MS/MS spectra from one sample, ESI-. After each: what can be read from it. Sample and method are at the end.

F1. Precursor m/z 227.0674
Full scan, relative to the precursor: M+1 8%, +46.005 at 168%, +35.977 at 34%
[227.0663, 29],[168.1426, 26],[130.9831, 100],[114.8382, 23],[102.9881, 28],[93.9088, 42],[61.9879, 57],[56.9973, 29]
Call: Composition C9H11N2O5-; not identified further. Another ion of the same compound would help confirm this. Much of the strong signal is not assigned to this ion. Retention 3.6 min. CE 35.

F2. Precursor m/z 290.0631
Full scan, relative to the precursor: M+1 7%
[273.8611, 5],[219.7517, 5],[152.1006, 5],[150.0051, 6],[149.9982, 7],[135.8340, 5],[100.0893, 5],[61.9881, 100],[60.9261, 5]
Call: Ranked ion formulas (unconfirmed): C9H12N3O8- 0.66. Retention 3.6 min. CE 35.

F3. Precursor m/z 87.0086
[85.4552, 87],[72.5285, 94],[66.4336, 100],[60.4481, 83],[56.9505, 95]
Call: Ion formula probably C3H3O3-. May be an in-source fragment. Much of the strong signal is not assigned to this ion. Retention 3.7 min. CE 35.

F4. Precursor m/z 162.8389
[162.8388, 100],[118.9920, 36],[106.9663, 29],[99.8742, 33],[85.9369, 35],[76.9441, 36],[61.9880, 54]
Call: Reads as inorganic or metal-containing ion. Estimated probability 0.65. Retention 3.7 min. CE 35.

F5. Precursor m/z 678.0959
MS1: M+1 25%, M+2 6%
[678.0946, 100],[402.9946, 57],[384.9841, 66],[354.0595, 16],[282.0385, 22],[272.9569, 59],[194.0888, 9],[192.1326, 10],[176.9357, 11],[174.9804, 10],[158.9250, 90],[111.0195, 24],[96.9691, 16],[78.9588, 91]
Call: [M-H]- of C20H31N3O19P2; a weak lead is UDP-N-acetylmuramic acid, CC(=O)NC1C(OP(=O)(O)OP(=O)(O)OCC2OC(n3ccc(=O)[nH]c3=O)C(O)C2O)OC(CO)C(O)C1OC(C)C(=O)O or something close to it. Likely class: Pyrimidine nucleotides. Estimated probability 0.52. Retention 3.7 min. CE 35.
Peak assignments: 78.9588 = O3P-; 96.9691 = H2O4P-; 111.0195 = C4H3N2O2-; 174.9804 = C5H4O5P-; 272.9569 = C5H7O9P2-; 282.0385 = C8H13NO8P-; 354.0595 = C11H17NO10P-; 678.0946 = C20H30N3O19P2- precursor
Ranked candidates for C20H31N3O19P2 [M-H]-: UDP-N-acetylmuramic acid, CC(=O)NC1C(OP(=O)(O)OP(=O)(O)OCC2OC(n3ccc(=O)[nH]c3=O)C(O)C2O)OC(CO)C(O)C1OC(C)C(=O)O 41%; CC(=O)NC1C(OP(=O)(O)OP(=O)(O)OCC2OC(n3ccc(=O)[nH]c3=O)C(O)C2O)OC(CO)C(O)C1OC(=O)CCO 7%; not listed 52%

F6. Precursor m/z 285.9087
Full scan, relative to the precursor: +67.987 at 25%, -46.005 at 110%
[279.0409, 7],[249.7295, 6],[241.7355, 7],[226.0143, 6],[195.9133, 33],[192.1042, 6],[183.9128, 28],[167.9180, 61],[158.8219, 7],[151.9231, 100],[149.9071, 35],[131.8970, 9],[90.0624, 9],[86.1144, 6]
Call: Reads as inorganic or metal-containing ion. Estimated probability 0.80. Retention 3.7 min. CE 35.

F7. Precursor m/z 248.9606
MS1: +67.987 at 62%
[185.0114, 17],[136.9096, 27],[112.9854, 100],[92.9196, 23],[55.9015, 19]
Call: Reads as inorganic or metal-containing ion. Estimated probability 0.65. Retention 3.7 min. CE 35.

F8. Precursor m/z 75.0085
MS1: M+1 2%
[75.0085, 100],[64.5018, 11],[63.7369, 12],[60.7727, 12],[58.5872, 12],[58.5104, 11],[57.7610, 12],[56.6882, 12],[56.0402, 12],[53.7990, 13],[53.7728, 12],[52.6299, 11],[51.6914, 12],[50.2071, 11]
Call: Reads as inorganic or metal-containing ion. Estimated probability 0.65. Retention 3.7 min. CE 35.

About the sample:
Organism: Vibrio cholerae
Acquired on: Thermo Fusion Orbitrap
Study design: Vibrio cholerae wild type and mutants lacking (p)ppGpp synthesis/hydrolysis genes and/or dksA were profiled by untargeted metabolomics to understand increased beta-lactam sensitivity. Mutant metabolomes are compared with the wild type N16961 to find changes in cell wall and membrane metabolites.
Method: rp neg
Strain: N16961 background
Material: bacterial cells
This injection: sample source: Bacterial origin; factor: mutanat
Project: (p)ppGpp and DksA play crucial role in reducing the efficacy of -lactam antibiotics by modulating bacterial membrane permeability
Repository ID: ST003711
